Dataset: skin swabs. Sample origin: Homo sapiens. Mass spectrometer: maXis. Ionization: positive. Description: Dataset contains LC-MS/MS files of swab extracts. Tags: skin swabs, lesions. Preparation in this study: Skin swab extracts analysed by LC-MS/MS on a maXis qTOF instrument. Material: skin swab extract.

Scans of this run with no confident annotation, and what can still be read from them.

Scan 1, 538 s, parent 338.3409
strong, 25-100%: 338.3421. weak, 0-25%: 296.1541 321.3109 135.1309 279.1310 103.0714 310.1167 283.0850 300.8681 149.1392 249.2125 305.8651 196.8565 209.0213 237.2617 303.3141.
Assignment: Ion formula probably C22H44NO+. This scan alone may not settle the call.

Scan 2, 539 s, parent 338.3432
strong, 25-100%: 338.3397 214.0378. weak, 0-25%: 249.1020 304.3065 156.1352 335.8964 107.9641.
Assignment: Ion formula probably C22H44NO+. This scan alone may not settle the call.

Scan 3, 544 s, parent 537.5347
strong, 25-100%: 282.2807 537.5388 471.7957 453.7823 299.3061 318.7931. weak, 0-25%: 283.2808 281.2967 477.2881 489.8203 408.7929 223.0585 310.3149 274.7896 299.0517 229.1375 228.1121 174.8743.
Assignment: Ion formula probably C34H69N2O2+.

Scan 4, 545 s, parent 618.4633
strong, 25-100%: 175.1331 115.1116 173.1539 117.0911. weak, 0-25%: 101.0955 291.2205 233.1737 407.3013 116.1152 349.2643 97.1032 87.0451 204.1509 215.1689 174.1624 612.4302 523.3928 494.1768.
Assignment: Low-mass fragments fit 97.1032 C7H13+, 87.0451 C4H7O2+.

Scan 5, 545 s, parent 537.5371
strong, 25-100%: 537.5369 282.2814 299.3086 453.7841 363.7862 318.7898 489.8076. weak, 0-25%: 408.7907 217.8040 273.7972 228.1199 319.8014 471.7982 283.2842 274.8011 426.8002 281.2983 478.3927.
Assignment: Ion formula probably C34H69N2O2+. This scan alone may not settle the call. Some main peaks are unassigned, so the spectrum may be mixed.

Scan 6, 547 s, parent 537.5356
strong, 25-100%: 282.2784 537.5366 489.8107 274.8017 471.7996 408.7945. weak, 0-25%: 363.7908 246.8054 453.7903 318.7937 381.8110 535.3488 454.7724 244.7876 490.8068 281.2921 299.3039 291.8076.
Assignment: Ion formula probably C34H69N2O2+. This scan alone may not settle the call. Some main peaks are unassigned, so the spectrum may be mixed.

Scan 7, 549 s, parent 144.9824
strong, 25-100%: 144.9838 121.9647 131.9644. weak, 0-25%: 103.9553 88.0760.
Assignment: Likely iron adduct ion: FeC3H7NO2+.

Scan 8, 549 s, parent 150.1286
strong, 25-100%: 150.1282 [C10H16N+ (precursor)] 91.0542 [C7H7+ (C3H9N lost)] 109.0412.
Assignment: Ion formula probably C10H16N+. Likely class: Benzene and substituted derivatives. This scan alone may not settle the call.

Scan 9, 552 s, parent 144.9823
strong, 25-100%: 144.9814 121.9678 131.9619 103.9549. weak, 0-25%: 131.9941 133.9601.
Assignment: Likely iron adduct ion: FeC3H7NO2+.

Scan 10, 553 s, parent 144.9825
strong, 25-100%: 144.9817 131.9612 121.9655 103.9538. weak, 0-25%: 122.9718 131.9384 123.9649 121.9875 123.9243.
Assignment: Reads as inorganic or metal-containing ion.

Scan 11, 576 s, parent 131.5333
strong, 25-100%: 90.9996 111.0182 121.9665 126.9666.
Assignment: Reads as inorganic or metal-containing ion. This scan alone may not settle the call.

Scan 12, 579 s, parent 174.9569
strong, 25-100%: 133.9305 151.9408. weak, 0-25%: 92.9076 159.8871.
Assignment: Reads as inorganic or metal-containing ion.

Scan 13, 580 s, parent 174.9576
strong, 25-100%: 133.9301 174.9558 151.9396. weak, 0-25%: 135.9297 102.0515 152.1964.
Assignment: Reads as inorganic or metal-containing ion. This scan alone may not settle the call.

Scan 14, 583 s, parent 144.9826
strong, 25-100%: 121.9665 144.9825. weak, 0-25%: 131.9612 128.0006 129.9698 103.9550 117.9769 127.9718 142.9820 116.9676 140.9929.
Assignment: Reads as inorganic or metal-containing ion.

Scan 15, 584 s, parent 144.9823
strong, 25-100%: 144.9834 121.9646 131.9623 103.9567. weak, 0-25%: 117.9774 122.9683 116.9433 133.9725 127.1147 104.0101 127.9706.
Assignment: Reads as inorganic or metal-containing ion.

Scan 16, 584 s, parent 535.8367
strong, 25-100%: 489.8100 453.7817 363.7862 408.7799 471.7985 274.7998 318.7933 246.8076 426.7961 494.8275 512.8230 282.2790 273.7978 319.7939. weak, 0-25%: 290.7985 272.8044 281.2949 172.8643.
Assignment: Unassigned.

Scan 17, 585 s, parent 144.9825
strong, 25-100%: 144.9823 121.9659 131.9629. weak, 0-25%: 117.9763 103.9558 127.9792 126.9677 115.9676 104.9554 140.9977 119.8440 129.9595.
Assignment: Reads as inorganic or metal-containing ion.

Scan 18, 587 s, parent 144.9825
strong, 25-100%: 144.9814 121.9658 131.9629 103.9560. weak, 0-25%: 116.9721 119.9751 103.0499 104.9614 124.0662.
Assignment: Ion formula probably C5H2N2NaS+. This scan alone may not settle the call. Some main peaks are unassigned, so the spectrum may be mixed.

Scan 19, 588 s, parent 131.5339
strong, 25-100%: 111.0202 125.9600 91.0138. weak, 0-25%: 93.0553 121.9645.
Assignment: Reads as inorganic or metal-containing ion. This scan alone may not settle the call.

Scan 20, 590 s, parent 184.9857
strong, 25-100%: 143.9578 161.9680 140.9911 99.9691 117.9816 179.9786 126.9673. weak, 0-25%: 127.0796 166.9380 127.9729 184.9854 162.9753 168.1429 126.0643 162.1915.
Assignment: Reads as inorganic or metal-containing ion. This scan alone may not settle the call.

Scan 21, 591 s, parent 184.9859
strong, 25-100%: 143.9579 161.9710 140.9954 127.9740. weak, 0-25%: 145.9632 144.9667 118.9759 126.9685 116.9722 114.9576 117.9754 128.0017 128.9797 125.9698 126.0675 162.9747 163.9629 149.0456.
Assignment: Reads as inorganic or metal-containing ion. This scan alone may not settle the call.

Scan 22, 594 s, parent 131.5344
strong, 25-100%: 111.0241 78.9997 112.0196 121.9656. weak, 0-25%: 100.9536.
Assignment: Reads as inorganic or metal-containing ion. This scan alone may not settle the call.

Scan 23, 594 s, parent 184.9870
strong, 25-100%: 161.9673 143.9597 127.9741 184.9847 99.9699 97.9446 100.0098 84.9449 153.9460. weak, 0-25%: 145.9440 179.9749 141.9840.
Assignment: Reads as inorganic or metal-containing ion. This scan alone may not settle the call.

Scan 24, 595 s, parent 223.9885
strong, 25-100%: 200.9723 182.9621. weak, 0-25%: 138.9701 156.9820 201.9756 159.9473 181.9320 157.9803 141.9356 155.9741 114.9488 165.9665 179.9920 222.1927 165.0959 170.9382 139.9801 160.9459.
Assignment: Reads as inorganic or metal-containing ion.

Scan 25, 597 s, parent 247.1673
strong, 25-100%: 124.0865 [C6H10N3+]. weak, 0-25%: 165.1156 [C8H13N4+ (C4H6N2 lost)] 188.0041 206.1416 [C10H16N5+ (C2H3N lost)] 189.1143 [C10H13N4+ (C2H6N2 lost)] 125.0884 190.1190 219.1339 189.1410 229.1190 156.1000 231.1025 204.1073.
Assignment: Ion formula probably C12H19N6+.
